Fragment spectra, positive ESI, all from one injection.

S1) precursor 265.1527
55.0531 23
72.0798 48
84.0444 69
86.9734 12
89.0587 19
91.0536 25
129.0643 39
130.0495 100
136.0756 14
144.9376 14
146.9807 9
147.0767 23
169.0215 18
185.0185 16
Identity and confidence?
Small ions: 136.0756 C8H10NO+, 130.0495 C5H8NO3+, 91.0536 C7H7+, 89.0587 C4H9O2+, 84.0444 C4H6NO+, 72.0798 C4H10N+. Often a marker: 91.0536 (benzyl or tropylium), 89.0587 (polyethylene glycol unit), 84.0444 (glutamate or glutamine fragment); isomers are possible. No formula scored well. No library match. It comes off at 4.7 min.

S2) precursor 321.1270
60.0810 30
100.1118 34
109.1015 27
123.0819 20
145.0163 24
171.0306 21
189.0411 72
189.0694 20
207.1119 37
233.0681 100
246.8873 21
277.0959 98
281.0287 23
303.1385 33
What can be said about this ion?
Small ions: 109.1015 C8H13+, 100.1118 C6H14N+, 60.0810 C3H10N+. No formula scored well. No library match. It comes off at 4.7 min.

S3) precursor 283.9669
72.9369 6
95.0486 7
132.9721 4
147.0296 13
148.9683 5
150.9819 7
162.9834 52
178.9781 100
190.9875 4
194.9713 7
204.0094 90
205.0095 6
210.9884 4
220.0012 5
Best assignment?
Reads as iron adduct ion (FeC9H10NO4S+). Confidence 0.55. It comes off at 4.8 min.

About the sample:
Source: Homo sapiens
MS platform: 6545 Q-TOF LC/MS
Study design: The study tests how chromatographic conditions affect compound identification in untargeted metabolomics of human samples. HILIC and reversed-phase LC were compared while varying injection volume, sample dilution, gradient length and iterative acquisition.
Dose: 5 uL injection
Method: reversed-phase LC
Project: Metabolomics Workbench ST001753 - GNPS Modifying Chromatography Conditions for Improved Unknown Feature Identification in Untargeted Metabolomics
